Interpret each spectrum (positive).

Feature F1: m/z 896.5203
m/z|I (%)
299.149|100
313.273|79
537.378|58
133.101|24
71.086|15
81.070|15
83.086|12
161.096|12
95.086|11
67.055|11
Likely formula C43H74O18 ([M+NH4]+, ion C43H78NO18+). CE 27.5.
Peak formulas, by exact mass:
  m/z 67.055 C5H7+
  m/z 71.086 C5H11+
  m/z 81.070 C6H9+
  m/z 83.086 C6H11+
  m/z 95.086 C7H11+
  m/z 133.101 C10H13+
  m/z 161.096 C11H13O+
  m/z 299.149 C15H23O6+
  m/z 313.273 C19H37O3+
  m/z 537.378 C31H53O7+

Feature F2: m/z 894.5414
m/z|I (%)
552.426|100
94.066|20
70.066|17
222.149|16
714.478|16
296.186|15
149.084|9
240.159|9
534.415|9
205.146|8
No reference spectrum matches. No formula scored well. Precursor loses C6H12O6 to 714.478. Fragments with one fitting formula: 94.066 C6H8N+. CE 27.5.

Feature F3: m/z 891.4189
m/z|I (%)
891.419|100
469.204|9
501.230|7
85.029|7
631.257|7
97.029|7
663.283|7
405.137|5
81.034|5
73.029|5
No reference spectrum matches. No formula scored well. Fragments with one fitting formula: 97.029 C5H5O2+. CE 27.5.

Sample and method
Species named by the depositors: Vachellia farnesiana
Instrument: Q Exactive
Study: Reference metabolome of Vachellia farnesiana, several tissues, redundant spectra removed
